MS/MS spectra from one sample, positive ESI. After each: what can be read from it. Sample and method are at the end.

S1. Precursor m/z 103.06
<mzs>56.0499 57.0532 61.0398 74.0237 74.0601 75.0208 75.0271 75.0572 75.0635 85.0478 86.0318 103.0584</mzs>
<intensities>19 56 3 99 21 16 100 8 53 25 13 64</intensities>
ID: No confident match or formula. tR 1088 s.

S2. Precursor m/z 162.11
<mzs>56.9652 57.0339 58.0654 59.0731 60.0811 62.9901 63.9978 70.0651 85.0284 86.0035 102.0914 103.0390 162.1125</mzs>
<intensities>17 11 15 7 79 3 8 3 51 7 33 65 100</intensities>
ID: Not annotated. tR 1081 s.

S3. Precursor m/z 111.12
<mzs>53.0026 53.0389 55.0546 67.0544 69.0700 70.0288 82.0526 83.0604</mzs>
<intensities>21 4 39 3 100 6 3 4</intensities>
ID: No annotation. tR 1086 s.

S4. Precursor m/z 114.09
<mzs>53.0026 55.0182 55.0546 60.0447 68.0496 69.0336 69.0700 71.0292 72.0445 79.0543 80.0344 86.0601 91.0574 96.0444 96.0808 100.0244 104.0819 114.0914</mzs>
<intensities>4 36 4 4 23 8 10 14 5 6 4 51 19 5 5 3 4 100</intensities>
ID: Fragments with one fitting formula: 96.0808 C6H10N+, 86.0601 C4H8NO+, 72.0445 C3H6NO+, 69.0700 C5H9+, 69.0336 C4H5O+, 68.0496 C4H6N+, 60.0447 C2H6NO+, 55.0546 C4H7+, 55.0182 C3H3O+. tR 1086 s.

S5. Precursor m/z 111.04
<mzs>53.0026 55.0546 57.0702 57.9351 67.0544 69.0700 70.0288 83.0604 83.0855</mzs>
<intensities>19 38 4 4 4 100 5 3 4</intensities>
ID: Unassigned. tR 1089 s.

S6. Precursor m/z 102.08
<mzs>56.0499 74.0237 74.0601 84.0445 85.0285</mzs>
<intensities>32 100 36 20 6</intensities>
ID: Fragments with one fitting formula: 74.0601 C3H8NO+, 56.0499 C3H6N+. tR 1073 s.

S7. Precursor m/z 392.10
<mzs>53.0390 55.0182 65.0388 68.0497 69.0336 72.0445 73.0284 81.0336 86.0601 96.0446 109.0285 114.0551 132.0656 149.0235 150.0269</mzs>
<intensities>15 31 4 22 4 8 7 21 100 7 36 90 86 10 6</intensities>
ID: Fragments with one fitting formula: 132.0656 C5H10NO3+, 114.0551 C5H8NO2+, 109.0285 C6H5O2+, 96.0446 C5H6NO+, 86.0601 C4H8NO+, 81.0336 C5H5O+, 73.0284 C3H5O2+, 72.0445 C3H6NO+, 68.0497 C4H6N+, 55.0182 C3H3O+, 53.0390 C4H5+. tR 1077 s.

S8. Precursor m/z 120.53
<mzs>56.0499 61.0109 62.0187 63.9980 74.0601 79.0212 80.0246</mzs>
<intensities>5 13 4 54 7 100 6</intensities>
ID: No confident match or formula. tR 1083 s.

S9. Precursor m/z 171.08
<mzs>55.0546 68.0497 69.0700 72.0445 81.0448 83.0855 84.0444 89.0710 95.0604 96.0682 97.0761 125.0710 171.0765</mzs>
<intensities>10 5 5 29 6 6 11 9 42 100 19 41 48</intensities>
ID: Fragments with one fitting formula: 83.0855 C6H11+, 55.0546 C4H7+. tR 1083 s.

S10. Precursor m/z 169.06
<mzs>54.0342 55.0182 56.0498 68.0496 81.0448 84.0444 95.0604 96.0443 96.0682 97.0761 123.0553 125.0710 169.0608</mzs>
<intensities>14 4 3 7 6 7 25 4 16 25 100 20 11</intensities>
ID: Fragments with one fitting formula: 125.0710 C6H9N2O+, 123.0553 C6H7N2O+, 97.0761 C5H9N2+, 95.0604 C5H7N2+, 84.0444 C4H6NO+, 81.0448 C4H5N2+, 68.0496 C4H6N+, 54.0342 C3H4N+. tR 1083 s.

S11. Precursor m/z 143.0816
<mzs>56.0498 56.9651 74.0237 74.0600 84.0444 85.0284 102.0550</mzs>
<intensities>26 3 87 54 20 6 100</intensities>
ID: Fragments with one fitting formula: 102.0550 C4H8NO2+, 85.0284 C4H5O2+, 84.0444 C4H6NO+, 74.0600 C3H8NO+, 74.0237 C2H4NO2+, 56.0498 C3H6N+. Often a marker: 84.0444 (glutamate or glutamine fragment); isomers are possible. tR 1074 s.

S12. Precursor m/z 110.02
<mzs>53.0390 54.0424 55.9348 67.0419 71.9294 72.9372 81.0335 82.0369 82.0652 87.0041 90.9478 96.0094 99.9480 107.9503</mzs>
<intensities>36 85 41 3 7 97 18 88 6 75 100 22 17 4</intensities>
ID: Likely inorganic or metal-containing ion. A better scan would help confirm this. Confidence 0.78. tR 1089 s.

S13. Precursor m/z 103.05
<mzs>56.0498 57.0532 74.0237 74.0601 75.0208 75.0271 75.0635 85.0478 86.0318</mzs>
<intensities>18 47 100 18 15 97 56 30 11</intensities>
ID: Fragments with one fitting formula: 74.0237 C2H4NO2+, 56.0498 C3H6N+. tR 1073 s.

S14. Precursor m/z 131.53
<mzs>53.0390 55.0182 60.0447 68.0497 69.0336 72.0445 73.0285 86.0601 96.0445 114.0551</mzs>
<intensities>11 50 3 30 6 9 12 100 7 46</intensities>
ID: Unassigned. tR 1077 s.

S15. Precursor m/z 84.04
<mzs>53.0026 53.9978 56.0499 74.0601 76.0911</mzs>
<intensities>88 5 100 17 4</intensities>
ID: No annotation. tR 1083 s.

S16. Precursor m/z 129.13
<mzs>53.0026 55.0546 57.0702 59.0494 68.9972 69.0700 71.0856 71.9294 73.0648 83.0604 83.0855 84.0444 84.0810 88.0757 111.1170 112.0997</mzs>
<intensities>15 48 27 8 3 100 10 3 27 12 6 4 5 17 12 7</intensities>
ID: No annotation. tR 1090 s.

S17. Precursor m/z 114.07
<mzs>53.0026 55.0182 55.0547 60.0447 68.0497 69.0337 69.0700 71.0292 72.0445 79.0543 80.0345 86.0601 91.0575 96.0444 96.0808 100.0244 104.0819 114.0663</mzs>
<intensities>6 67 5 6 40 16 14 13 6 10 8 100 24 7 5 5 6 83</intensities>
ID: No annotation. tR 1083 s.

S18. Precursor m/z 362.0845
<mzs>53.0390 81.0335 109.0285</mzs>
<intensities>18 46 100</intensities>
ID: Fragments with one fitting formula: 109.0285 C6H5O2+, 81.0335 C5H5O+, 53.0390 C4H5+. tR 1078 s.

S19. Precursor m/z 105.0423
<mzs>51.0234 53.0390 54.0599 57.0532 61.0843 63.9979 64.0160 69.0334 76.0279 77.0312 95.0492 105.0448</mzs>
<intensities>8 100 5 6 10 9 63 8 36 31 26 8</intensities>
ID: Fragments with one fitting formula: 53.0390 C4H5+, 51.0234 C4H3+. tR 1081 s.

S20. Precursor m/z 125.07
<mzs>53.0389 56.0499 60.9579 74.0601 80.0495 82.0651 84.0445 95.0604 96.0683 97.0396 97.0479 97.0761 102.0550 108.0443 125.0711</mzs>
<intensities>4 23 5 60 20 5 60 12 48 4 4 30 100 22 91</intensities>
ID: Fragments with one fitting formula: 108.0443 C6H6NO+, 97.0761 C5H9N2+, 95.0604 C5H7N2+, 84.0445 C4H6NO+, 80.0495 C5H6N+, 74.0601 C3H8NO+, 56.0499 C3H6N+. Often a marker: 84.0445 (glutamate or glutamine fragment); isomers are possible. tR 1076 s.

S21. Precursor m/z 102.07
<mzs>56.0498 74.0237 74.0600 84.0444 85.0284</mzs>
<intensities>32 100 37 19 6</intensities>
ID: No confident match or formula. tR 1075 s.

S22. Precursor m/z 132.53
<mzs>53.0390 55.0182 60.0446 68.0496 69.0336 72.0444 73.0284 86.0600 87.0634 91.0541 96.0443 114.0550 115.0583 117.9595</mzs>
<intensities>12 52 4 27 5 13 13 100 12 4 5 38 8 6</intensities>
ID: Unassigned. tR 1091 s.

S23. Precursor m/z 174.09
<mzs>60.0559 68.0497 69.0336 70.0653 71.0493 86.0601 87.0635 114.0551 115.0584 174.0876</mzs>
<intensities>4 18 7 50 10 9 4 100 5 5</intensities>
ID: Fragments with one fitting formula: 86.0601 C4H8NO+, 71.0493 C4H7O+, 70.0653 C4H8N+, 69.0336 C4H5O+, 68.0497 C4H6N+. Often a marker: 70.0653 (proline immonium); isomers are possible. tR 1078 s.

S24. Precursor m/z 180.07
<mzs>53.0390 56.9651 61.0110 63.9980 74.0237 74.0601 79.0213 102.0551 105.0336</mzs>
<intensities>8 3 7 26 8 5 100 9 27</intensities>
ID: Fragments with one fitting formula: 102.0551 C4H8NO2+, 74.0237 C2H4NO2+. tR 1076 s.

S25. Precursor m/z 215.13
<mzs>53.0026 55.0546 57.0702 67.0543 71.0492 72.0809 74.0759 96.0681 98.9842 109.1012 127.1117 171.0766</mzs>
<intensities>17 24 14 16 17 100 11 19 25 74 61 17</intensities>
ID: Fragments with one fitting formula: 109.1012 C8H13+, 72.0809 C4H10N+, 67.0543 C5H7+, 57.0702 C4H9+, 55.0546 C4H7+. tR 1085 s.

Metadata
MS platform: Q Exactive
Material: metabolite standard mixture 3 (sugars, organic acids, phosphates, nucleotides)
Run type: standard
Method: MS/MS fragmentation, positive mode
Project: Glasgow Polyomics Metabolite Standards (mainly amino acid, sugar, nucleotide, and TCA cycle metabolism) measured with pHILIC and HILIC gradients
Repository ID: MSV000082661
